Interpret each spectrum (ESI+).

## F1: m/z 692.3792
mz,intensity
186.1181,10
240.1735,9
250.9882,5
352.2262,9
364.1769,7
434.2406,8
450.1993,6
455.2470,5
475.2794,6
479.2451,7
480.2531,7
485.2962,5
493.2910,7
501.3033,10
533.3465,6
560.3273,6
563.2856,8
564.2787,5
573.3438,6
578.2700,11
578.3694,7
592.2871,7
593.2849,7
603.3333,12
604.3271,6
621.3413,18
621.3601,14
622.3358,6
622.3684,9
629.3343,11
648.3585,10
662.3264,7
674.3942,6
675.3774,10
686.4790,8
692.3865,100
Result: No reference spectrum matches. Tentative formulas, best first: C40H54NO9+ (score 0.12, explains 90%). Retention time: 1.8 min.

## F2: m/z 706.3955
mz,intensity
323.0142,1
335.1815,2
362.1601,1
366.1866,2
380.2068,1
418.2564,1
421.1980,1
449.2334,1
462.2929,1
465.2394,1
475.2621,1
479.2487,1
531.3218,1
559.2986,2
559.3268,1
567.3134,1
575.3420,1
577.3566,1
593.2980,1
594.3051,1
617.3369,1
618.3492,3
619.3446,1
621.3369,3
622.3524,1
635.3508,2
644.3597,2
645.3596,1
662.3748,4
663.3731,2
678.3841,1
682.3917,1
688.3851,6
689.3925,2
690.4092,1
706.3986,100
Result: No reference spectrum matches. Tentative formulas, best first: C44H53FN3O4+ (score 0.74, explains 100%); C47H52N3O3+ (score 0.17, explains 100%). If right, neutral C44H52FN3O4, [M+H]+. If C44H53FN3O4+: main product ions: 688.3851 C44H51FN3O3+, 662.3748 C42H49FN3O3+, 644.3597 C42H47FN3O2+, 635.3508 C42H48FO4+, 621.3369 C41H46FO4+, 593.2980 C41H38FN2O+, 479.2487 C32H32FN2O+, 418.2564 C28H33FNO+. Losses from the precursor: H2O to 688.3851, C5H7NO3 to 577.3566. Retention time: 1.8 min.

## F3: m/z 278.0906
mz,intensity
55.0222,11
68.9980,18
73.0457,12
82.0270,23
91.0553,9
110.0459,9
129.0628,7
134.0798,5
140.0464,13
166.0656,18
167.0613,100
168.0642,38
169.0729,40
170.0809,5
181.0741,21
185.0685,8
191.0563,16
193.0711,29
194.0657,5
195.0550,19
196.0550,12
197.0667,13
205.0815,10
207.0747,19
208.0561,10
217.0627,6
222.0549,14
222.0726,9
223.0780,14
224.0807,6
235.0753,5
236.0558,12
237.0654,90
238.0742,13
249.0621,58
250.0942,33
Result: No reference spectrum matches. No confident formula. Losses from the precursor: CO to 250.0942. Fragments with one fitting formula: 134.0798 C5H12NO3+. Retention time: 1.9 min.

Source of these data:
Source: Antarctic bacteria
MS platform: Agilent QTOF
Preparation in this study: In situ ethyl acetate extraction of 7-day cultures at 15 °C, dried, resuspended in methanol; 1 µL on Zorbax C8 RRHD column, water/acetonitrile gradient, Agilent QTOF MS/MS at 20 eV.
This injection: medium: CGA; treatment: sodium nitroprusside (SNP)
Dataset: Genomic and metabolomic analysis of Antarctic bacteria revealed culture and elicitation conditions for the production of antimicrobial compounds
Tags: Metabolome, Antarctic, Bacteria
